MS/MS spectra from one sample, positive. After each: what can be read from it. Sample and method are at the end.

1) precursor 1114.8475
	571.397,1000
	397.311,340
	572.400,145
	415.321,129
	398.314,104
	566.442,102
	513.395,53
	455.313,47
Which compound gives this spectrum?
Composition C66H116NO12+; not identified further. This ion alone may not settle the call. Some main peaks are unassigned, so the spectrum may be mixed. RT 288 s.

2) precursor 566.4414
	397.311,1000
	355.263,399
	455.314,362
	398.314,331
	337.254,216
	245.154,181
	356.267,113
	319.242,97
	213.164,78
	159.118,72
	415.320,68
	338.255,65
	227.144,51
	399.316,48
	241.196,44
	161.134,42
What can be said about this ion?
Composition C33H60NO6+; not identified further. This ion alone may not settle the call. Some main peaks are unassigned, so the spectrum may be mixed. RT 288 s.

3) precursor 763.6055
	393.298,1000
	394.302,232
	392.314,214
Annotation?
Likely 2-hydroxy myristic acid-C8:0, CCCCCCCCCCCC(CC(=O)O)OC(=O)CCCCCCC or a close isomer (C22H42O4, [2M+Na]+). Class: Fatty Acyls. This ion alone may not settle the call. (p = 0.85). RT 296 s.

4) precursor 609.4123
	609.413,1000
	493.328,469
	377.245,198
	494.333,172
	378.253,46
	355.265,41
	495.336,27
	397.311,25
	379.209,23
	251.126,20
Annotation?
C36H58NaO6+; most likely C36H58O6 as [M+Na]+. No structure assigned. (p = 0.75). RT 313 s.

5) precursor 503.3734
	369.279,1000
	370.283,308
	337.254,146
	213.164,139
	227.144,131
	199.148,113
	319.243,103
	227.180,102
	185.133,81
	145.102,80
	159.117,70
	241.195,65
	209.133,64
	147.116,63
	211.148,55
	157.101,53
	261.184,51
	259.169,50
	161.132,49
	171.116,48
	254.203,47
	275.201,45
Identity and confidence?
Tentatively CCC(C)(C)C(=O)OC1CCC2(C)C(C1)CC(O)C1C2CC(O)C2(C)C(C(C)CCC(=O)OC)CCC12 or a related isomer (C31H52O6, [M+H-H2O]+). (p = 0.50). RT 317 s.
Possible structures for C31H52O6 [M+H-H2O]+ (probability): 0.30 CCC(C)(C)C(=O)OC1CCC2(C)C(C1)CC(O)C1C2CC(O)C2(C)C(C(C)CCC(=O)OC)CCC12; 0.70 something else

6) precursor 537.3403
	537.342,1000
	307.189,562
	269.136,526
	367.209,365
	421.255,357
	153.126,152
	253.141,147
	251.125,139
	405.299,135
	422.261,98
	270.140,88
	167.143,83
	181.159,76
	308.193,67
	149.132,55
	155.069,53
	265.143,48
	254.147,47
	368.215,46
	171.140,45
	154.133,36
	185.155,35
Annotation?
Fragments with one fitting formula: 167.143 C11H19O+, 149.132 C11H17+. Formula: undetermined. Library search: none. RT 325 s.

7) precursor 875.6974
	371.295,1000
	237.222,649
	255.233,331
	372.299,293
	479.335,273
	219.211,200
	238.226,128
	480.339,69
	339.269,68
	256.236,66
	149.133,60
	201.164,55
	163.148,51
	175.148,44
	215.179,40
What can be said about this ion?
Fragments with one fitting formula: 163.148 C12H19+, 149.133 C11H17+. Formula: undetermined. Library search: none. RT 328 s.

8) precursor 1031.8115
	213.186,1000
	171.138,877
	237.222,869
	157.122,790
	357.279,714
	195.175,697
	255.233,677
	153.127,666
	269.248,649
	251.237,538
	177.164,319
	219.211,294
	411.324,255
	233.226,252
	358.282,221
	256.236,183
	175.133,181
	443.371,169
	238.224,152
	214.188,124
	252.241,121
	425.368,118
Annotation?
Fragments with one fitting formula: 171.138 C10H19O2+, 157.122 C9H17O2+, 153.127 C10H17O+. Formula: undetermined. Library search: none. RT 337 s.

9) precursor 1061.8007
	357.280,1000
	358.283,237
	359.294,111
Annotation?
Best ion formula, uncertain: C66H109O10+. (p = 0.61). RT 339 s.

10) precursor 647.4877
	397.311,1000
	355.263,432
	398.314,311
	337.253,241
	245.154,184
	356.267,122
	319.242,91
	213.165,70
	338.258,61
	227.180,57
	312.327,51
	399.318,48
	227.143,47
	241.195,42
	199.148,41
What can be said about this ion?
C39H67O7+; most likely C39H66O7 as [M+H]+. No structure assigned. (p = 0.71). RT 343 s.

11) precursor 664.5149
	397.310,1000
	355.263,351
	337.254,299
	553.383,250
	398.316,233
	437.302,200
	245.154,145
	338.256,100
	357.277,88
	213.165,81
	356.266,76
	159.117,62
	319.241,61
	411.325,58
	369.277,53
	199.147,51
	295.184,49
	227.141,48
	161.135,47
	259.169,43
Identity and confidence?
Best ion formula, uncertain: C39H70NO7+. This ion alone may not settle the call. Some main peaks are unassigned, so the spectrum may be mixed. RT 349 s.

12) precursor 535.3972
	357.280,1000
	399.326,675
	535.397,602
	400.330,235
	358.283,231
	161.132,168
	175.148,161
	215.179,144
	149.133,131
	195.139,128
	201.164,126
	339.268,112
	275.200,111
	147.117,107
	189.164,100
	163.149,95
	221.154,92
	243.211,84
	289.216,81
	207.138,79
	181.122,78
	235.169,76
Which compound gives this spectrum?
Fragments with one fitting formula: 163.149 C12H19+, 161.132 C12H17+, 147.117 C11H15+. Formula: undetermined. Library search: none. RT 357 s.

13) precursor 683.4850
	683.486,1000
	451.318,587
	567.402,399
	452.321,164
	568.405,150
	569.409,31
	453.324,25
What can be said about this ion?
Best ion formula, uncertain: C40H68NaO7+. This ion alone may not settle the call. (p = 0.77). RT 360 s.

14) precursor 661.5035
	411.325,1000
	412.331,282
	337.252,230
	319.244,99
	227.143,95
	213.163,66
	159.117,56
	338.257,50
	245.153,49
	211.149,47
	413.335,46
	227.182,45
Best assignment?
Best ion formula, uncertain: C40H69O7+. (p = 0.79). RT 362 s.

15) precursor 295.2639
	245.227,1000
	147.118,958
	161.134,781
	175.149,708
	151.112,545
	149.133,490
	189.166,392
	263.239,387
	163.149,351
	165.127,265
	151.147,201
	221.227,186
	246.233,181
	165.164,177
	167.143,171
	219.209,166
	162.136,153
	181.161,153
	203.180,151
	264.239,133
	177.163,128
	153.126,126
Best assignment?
Fragments with one fitting formula: 167.143 C11H19O+, 165.164 C12H21+, 165.127 C11H17O+, 151.147 C11H19+, 151.112 C10H15O+. Formula: undetermined. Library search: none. RT 364 s.

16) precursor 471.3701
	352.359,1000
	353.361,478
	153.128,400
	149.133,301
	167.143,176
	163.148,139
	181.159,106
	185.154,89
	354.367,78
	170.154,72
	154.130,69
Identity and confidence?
Composition C27H51O6+; not identified further. A better scan would help confirm this. RT 369 s.

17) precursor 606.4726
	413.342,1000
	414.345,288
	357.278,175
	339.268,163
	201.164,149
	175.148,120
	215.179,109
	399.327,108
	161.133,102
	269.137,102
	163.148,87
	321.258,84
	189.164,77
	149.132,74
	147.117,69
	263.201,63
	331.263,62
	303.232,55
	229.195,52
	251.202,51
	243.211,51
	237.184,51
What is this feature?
Best ion formula, uncertain: C36H64NO6+. Class: Prenol lipids. (p = 0.82). RT 376 s.

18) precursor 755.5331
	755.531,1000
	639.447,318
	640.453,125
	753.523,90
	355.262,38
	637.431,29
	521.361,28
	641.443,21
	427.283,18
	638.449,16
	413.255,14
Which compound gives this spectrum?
Formula candidates: C41H76N2O8P+ (85% of fragment height). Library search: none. RT 397 s.

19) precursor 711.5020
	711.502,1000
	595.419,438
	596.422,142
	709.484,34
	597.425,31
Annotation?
Best ion formula, uncertain: C38H72NaO10+. (p = 0.51). RT 398 s.

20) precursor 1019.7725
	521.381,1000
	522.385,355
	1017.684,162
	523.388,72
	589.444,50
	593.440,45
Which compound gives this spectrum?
Best ion formula, uncertain: C58H108NaO12+. This ion alone may not settle the call. Some main peaks are unassigned, so the spectrum may be mixed. RT 399 s.

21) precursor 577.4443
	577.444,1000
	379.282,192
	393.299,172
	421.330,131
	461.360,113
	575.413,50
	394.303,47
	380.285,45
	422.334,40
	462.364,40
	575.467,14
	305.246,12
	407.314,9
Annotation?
Best ion formula, uncertain: C33H62NaO6+. A better scan would help confirm this. (p = 0.89). RT 404 s.

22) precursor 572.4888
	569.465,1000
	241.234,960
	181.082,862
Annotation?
Best ion formula, uncertain: C33H66NO6+. Some main peaks are unassigned, so the spectrum may be mixed. RT 435 s.

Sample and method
Mass spectrometer: maXis
Sample: material: synthetic acyl ester mixture with fatty acid C6:0; method: LC-MS/MS, maXis Q-ToF, positive mode; run type: standard
Study: Synthetic mixtures of acyl esters
Tags: acyl esters, lipid
